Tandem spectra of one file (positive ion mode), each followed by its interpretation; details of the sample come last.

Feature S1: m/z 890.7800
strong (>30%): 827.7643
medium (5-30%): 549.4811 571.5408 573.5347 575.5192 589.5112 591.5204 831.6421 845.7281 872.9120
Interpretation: Tentative composition C55H104NO7+. This scan alone may not settle the call. It comes off at 64.8 min.

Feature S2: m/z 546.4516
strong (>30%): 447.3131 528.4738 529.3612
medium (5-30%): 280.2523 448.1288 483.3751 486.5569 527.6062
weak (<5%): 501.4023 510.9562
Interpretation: Tentative composition C34H60NO4+. This scan alone may not settle the call. Much of the strong signal is not assigned to this ion. It comes off at 64.9 min.

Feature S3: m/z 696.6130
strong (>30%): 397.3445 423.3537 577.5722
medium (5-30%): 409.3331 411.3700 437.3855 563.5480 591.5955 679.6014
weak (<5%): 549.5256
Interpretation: Ion formula C42H82NO6+; adduct and structure open. This scan alone may not settle the call. It comes off at 64.9 min.

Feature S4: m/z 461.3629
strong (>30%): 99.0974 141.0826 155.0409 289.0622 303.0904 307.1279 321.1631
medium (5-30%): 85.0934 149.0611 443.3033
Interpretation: Ion formula C29H49O4+; adduct and structure open. This scan alone may not settle the call. Much of the strong signal is not assigned to this ion. It comes off at 65.1 min.

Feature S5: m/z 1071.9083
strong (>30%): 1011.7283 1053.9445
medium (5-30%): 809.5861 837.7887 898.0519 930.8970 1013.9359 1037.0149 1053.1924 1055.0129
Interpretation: Tentative composition C72H120NaO4+. This ion alone may not settle the call. Much of the strong signal is not assigned to this ion. It comes off at 65.5 min.

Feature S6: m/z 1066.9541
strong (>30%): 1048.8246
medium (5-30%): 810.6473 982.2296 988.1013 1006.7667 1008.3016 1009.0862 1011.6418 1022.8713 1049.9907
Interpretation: Ion formula C72H124NO4+; adduct and structure open. This ion alone may not settle the call. It comes off at 65.5 min.

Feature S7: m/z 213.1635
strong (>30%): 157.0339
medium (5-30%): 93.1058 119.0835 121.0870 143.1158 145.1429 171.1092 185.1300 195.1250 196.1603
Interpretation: Tentative composition C16H21+. This scan alone may not settle the call. Much of the strong signal is not assigned to this ion. It comes off at 65.5 min.

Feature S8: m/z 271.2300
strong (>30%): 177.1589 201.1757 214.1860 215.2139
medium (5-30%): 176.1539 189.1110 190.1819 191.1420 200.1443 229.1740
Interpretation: No formula scored well. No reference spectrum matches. It comes off at 65.5 min.

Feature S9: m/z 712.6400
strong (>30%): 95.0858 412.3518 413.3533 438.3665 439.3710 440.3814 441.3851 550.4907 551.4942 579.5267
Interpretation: Fragments with one fitting formula: 95.0858 C7H11+. No formula scored well. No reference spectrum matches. It comes off at 65.5 min.

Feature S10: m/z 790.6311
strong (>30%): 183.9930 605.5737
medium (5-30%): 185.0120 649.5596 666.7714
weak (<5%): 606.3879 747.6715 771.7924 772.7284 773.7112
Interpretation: Tentative composition C44H89NO8P+. Likely class: Glycerophospholipids. It comes off at 65.6 min.

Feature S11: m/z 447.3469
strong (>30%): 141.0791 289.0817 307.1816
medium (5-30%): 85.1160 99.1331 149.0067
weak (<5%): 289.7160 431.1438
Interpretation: Tentative composition C28H47O4+. This scan alone may not settle the call. Much of the strong signal is not assigned to this ion. It comes off at 65.6 min.

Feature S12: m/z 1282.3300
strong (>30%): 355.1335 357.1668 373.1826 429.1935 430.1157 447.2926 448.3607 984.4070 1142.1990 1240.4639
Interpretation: Tentative composition C63H58Cl2N9O17+. It comes off at 65.6 min.

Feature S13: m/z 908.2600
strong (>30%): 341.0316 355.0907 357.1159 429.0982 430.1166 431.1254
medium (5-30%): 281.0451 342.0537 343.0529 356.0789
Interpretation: Likely siloxane background ion. This scan alone may not settle the call. It comes off at 65.7 min.

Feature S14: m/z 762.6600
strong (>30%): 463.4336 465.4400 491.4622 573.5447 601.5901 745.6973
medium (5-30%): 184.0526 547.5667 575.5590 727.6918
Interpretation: Ion formula C47H88NO6+; adduct and structure open. This scan alone may not settle the call. It comes off at 66.0 min.

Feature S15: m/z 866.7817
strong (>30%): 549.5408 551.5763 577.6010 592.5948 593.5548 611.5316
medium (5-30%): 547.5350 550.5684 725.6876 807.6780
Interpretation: Tentative composition C53H104NO7+. This ion alone may not settle the call. It comes off at 66.1 min.

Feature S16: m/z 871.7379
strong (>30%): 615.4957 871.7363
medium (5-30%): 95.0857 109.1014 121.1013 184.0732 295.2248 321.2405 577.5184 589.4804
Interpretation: Main product ions: 615.4957 C37H68NaO5+, 589.4804 C35H66NaO5+. Tentative composition C53H100NaO7+. It comes off at 66.2 min.

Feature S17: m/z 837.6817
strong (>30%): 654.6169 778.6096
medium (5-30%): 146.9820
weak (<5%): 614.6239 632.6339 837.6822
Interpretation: Mass differences fit C3H9N to 778.6096. Probably SM 42:1;O2, C47H95N2O6P, as [M+Na]+. It comes off at 66.5 min.

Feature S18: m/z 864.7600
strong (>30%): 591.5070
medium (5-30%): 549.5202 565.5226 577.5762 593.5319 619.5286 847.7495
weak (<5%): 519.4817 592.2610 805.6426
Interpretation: Tentative composition C53H102NO7+. This scan alone may not settle the call. It comes off at 66.6 min.

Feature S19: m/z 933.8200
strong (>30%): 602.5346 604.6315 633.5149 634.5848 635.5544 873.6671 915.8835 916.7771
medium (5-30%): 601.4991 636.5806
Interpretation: Tentative composition C57H109N2O7+. This ion alone may not settle the call. It comes off at 66.8 min.

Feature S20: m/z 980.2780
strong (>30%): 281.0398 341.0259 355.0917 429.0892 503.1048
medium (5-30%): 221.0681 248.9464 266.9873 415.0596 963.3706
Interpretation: Likely siloxane background ion. This scan alone may not settle the call. It comes off at 66.9 min.

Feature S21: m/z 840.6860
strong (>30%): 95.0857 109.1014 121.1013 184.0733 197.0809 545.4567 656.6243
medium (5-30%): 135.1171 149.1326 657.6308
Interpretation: Fragments with one fitting formula: 149.1326 C11H17+, 135.1171 C10H15+, 121.1013 C9H13+, 109.1014 C8H13+, 95.0857 C7H11+. No formula scored well. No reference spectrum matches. It comes off at 66.9 min.

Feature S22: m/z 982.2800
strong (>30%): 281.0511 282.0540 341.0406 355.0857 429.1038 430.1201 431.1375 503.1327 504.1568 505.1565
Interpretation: Likely siloxane background ion. This scan alone may not settle the call. It comes off at 66.9 min.

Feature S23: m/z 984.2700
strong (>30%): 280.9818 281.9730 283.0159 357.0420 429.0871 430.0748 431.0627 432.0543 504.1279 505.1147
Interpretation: Likely siloxane background ion. This scan alone may not settle the call. It comes off at 66.9 min.

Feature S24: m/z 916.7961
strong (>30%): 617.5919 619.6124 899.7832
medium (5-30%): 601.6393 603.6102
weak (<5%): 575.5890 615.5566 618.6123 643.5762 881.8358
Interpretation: Ion formula C57H106NO7+; adduct and structure open. This scan alone may not settle the call. It comes off at 67.0 min.

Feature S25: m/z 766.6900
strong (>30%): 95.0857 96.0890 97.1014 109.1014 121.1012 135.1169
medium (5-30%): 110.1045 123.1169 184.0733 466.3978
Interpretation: Tentative composition C47H92NO6+. It comes off at 67.1 min.

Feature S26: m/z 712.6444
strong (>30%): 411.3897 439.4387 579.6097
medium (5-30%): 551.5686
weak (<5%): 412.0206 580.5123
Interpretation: Tentative composition C43H86NO6+. This scan alone may not settle the call. It comes off at 67.1 min.

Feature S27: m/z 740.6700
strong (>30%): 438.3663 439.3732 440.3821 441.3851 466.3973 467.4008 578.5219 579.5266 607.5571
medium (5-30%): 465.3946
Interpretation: No formula scored well. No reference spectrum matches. It comes off at 67.1 min.

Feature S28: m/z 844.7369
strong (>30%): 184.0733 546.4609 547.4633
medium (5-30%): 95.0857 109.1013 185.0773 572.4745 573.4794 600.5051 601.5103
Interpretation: Fragments with one fitting formula: 109.1013 C8H13+, 95.0857 C7H11+. No formula scored well. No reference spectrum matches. It comes off at 67.5 min.

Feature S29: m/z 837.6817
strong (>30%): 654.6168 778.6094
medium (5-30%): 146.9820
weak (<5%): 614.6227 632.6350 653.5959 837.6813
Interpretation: Mass differences fit C3H9N to 778.6094. Assigned ions: 778.6094 C44H86NNaO6P+, 146.9820 C2H5NaO4P+. Probably SM 42:1;O2, C47H95N2O6P, as [M+Na]+. It comes off at 67.6 min.

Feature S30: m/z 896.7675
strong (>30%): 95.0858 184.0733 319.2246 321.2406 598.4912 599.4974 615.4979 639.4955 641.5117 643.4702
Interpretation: Fragments with one fitting formula: 95.0858 C7H11+. No formula scored well. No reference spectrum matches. It comes off at 67.9 min.

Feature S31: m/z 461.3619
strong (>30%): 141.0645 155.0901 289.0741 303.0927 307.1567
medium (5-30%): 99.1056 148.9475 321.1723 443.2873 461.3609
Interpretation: Tentative composition C29H49O4+. This scan alone may not settle the call. Much of the strong signal is not assigned to this ion. It comes off at 68.0 min.

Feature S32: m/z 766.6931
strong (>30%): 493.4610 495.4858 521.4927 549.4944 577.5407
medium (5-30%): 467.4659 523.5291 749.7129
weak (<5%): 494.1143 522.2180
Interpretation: Main product ions: 521.4927 C34H65O3+, 493.4610 C32H61O3+. Tentative composition C47H92NO6+. It comes off at 68.1 min.

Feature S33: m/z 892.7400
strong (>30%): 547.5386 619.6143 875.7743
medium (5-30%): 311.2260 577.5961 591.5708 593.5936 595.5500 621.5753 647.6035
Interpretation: Ion formula C57H98NO6+; adduct and structure open. This scan alone may not settle the call. Much of the strong signal is not assigned to this ion. It comes off at 68.1 min.

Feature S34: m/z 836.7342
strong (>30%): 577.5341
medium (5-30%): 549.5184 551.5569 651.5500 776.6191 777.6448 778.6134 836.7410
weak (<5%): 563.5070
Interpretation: Tentative composition C51H98NO7+. This scan alone may not settle the call. Much of the strong signal is not assigned to this ion. It comes off at 68.1 min.

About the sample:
Sample origin: Mus musculus
Instrument: LTQ Orbitrap Velos
Material: lung
Time: 2 days
Method: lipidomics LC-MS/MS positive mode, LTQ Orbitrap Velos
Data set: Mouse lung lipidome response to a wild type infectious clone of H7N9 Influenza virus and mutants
